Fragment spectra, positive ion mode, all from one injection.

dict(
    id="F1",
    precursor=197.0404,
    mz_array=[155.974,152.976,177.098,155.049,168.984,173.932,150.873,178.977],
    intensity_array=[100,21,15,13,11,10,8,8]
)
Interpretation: Reads as inorganic or metal-containing ion. Confidence 0.65. RT = 9.7 min Collision energy 35.

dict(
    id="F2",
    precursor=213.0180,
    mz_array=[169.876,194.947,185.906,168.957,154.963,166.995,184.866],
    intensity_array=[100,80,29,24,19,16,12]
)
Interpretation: Reads as inorganic or metal-containing ion. Confidence 0.65. RT = 9.6 min Collision energy 35.

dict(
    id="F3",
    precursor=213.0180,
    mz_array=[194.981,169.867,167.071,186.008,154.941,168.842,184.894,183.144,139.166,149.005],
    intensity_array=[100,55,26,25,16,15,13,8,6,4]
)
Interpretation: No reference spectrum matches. Formula: undetermined. Mass differences fit HCN to 186.008. RT = 9.6 min Collision energy 35.

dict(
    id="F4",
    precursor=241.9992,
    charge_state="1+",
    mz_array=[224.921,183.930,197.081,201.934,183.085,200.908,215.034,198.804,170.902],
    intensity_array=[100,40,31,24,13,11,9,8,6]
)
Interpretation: Reads as inorganic or metal-containing ion. Confidence 0.65. RT = 9.6 min Collision energy 35.

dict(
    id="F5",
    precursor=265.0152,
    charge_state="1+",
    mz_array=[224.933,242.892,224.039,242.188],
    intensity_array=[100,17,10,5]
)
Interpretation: Reads as inorganic or metal-containing ion. Confidence 0.65. RT = 9.8 min Collision energy 35.

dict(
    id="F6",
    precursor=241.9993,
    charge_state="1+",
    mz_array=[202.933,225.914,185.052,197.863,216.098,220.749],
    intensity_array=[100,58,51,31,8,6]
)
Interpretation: Reads as inorganic or metal-containing ion. This scan alone may not settle the call. Confidence 0.78. RT = 9.6 min Collision energy 35.

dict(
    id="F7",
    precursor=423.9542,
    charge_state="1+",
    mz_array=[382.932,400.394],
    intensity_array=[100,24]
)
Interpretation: Reads as inorganic or metal-containing ion. This scan alone may not settle the call. Confidence 0.78. RT = 9.8 min Collision energy 35.

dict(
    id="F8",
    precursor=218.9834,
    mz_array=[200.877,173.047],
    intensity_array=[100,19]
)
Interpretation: Reads as inorganic or metal-containing ion. Confidence 0.65. RT = 9.6 min Collision energy 35.

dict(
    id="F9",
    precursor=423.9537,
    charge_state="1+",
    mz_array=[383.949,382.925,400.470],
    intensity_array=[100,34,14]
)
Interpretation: Reads as inorganic or metal-containing ion. Confidence 0.80. RT = 9.5 min Collision energy 35.

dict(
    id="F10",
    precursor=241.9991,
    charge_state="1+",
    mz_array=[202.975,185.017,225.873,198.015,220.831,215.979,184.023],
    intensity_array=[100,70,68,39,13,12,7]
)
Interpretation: Reads as inorganic or metal-containing ion. This scan alone may not settle the call. Confidence 0.78. RT = 9.5 min Collision energy 35.

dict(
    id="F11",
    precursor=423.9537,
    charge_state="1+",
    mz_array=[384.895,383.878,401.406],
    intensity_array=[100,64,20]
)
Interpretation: Reads as inorganic or metal-containing ion. Confidence 0.65. RT = 9.5 min Collision energy 35.

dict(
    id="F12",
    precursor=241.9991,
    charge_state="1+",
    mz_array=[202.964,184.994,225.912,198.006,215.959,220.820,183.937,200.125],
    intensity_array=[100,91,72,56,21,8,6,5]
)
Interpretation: Reads as inorganic or metal-containing ion. This scan alone may not settle the call. Confidence 0.78. RT = 9.6 min Collision energy 35.

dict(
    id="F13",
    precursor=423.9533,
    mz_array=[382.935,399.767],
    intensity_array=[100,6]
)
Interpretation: Reads as inorganic or metal-containing ion. This scan alone may not settle the call. Confidence 0.78. RT = 9.4 min Collision energy 35.

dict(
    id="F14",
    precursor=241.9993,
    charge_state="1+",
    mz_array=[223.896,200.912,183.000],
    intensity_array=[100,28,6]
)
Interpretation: Reads as inorganic or metal-containing ion. Confidence 0.65. RT = 9.7 min Collision energy 35.

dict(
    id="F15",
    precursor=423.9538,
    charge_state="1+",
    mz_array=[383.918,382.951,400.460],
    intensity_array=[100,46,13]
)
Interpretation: Reads as inorganic or metal-containing ion. Confidence 0.65. RT = 9.6 min Collision energy 35.

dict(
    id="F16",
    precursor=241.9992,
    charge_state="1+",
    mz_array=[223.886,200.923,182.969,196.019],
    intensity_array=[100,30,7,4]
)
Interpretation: Reads as inorganic or metal-containing ion. This scan alone may not settle the call. Confidence 0.78. RT = 9.7 min Collision energy 35.

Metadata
Listed for the study as a whole: Petroselinum crispum, blank sample
Acquired on: LTQ-FT (Thermo Fisher Scientific)
Sample metadata: cultivar: Paramount; organism: Petroselinum crispum; treatment: cultivation shelf grown
Dataset: LC-MS analysis of parsley
